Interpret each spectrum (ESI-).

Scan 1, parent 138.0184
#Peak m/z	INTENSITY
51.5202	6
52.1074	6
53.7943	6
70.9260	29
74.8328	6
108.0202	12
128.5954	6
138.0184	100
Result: Reads as inorganic or metal-containing ion. This scan alone may not settle the call. It comes off at 520 s. Energy setting: 21.5.

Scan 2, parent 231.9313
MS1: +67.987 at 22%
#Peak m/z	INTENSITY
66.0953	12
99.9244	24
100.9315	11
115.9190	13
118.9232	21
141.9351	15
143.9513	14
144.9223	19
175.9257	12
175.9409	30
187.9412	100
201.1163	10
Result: Reads as inorganic or metal-containing ion. It comes off at 520 s. Energy setting: 21.5.

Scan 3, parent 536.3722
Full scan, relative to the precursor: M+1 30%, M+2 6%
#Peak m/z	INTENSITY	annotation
196.0373	7	C5H11NO5P-
339.3268	78	C22H43O2-
536.3721	100	precursor
Result: Tentatively the lipid LPE 22:0 (C27H56NO7P, [M-H]-). It comes off at 521 s. Energy setting: 21.5.

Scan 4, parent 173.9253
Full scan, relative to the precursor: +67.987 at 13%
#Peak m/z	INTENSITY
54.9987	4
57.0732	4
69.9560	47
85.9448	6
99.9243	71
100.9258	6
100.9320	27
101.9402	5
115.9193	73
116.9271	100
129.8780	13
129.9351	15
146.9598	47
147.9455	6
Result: Reads as inorganic or metal-containing ion. It comes off at 521 s. Energy setting: 21.5.

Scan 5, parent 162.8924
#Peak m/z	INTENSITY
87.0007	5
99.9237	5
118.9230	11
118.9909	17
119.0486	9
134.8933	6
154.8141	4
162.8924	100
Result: Reads as inorganic or metal-containing ion. The spectrum may be mixed. It comes off at 521 s. Energy setting: 21.5.

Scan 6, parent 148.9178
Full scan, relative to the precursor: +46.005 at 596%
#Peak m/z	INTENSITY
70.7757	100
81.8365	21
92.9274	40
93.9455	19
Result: Reads as inorganic or metal-containing ion. This scan alone may not settle the call. It comes off at 521 s. Energy setting: 21.5.

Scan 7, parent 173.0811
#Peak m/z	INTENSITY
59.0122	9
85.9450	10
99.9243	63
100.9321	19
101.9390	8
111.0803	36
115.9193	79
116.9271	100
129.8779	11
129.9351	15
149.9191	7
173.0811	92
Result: Reads as inorganic or metal-containing ion. It comes off at 522 s. Energy setting: 21.5.

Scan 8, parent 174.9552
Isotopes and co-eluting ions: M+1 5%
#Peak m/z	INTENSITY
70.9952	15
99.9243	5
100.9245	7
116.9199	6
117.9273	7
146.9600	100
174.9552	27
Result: Reads as inorganic or metal-containing ion. It comes off at 522 s. Energy setting: 21.5.

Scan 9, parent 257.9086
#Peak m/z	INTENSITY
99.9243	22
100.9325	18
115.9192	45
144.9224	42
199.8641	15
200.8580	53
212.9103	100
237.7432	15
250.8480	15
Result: Reads as inorganic or metal-containing ion. It comes off at 525 s. Energy setting: 21.5.

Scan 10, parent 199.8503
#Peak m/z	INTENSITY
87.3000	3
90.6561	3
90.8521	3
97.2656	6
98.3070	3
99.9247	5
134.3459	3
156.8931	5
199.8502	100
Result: Reads as inorganic or metal-containing ion. This scan alone may not settle the call. It comes off at 525 s. Energy setting: 21.5.

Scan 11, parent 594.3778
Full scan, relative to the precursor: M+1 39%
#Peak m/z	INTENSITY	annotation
152.9947	30
507.3456	100	C26H52O7P-
594.3768	33	precursor
Result: Probably PS O-23:0, C29H58NO9P, as [M-H]-. It comes off at 526 s. Energy setting: 21.5.

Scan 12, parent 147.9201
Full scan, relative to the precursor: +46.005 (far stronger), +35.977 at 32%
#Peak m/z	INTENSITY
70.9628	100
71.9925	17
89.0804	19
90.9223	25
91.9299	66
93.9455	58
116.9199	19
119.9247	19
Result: Reads as inorganic or metal-containing ion. It comes off at 529 s. Energy setting: 21.5.

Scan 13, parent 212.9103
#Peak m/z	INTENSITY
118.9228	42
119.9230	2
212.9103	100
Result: Reads as inorganic or metal-containing ion. It comes off at 529 s. Energy setting: 21.5.

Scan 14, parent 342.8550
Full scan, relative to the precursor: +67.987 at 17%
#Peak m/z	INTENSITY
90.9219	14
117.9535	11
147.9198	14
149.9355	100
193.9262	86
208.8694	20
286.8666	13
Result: Reads as inorganic or metal-containing ion. It comes off at 530 s. Energy setting: 21.5.

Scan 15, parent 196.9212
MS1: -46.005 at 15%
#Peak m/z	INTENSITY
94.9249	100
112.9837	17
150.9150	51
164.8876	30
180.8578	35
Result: Reads as inorganic or metal-containing ion. It comes off at 530 s. Energy setting: 21.5.

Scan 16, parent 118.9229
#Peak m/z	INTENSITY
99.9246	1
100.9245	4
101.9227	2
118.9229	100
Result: Reads as inorganic or metal-containing ion. It comes off at 530 s. Energy setting: 21.5.

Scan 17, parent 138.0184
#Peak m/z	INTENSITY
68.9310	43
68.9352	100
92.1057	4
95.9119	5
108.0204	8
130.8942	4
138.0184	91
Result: Reads as inorganic or metal-containing ion. It comes off at 530 s. Energy setting: 21.5.

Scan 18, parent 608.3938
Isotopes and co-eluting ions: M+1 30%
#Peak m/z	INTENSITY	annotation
70.9632	32
78.0962	6
267.9965	5
303.2867	6
339.3261	57	C22H43O2-
562.3473	7
608.3927	100	precursor
Result: Tentative composition C30H59NO9P-. Likely class: Glycerophospholipids. This scan alone may not settle the call. It comes off at 531 s. Energy setting: 21.5.

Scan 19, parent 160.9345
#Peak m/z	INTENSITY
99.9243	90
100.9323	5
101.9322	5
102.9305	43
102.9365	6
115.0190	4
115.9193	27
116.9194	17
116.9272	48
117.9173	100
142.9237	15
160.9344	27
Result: Reads as inorganic or metal-containing ion. The spectrum may be mixed. It comes off at 531 s. Energy setting: 21.5.

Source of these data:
Sample origin: Solanum lycopersicum
MS platform: Thermo Q Exactive Plus Orbitrap
Preparation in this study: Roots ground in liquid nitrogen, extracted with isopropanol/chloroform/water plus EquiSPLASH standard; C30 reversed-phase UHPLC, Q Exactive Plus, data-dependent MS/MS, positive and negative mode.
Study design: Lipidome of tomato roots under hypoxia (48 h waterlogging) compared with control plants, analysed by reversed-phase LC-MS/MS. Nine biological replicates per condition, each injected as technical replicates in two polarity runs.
This injection: material: roots; strain: Moneymaker; extract: isopropanol/chloroform/methanol lipid extraction; method: C30 reversed phase, negative mode; treatment: hypoxia (48 h waterlogging)
Study: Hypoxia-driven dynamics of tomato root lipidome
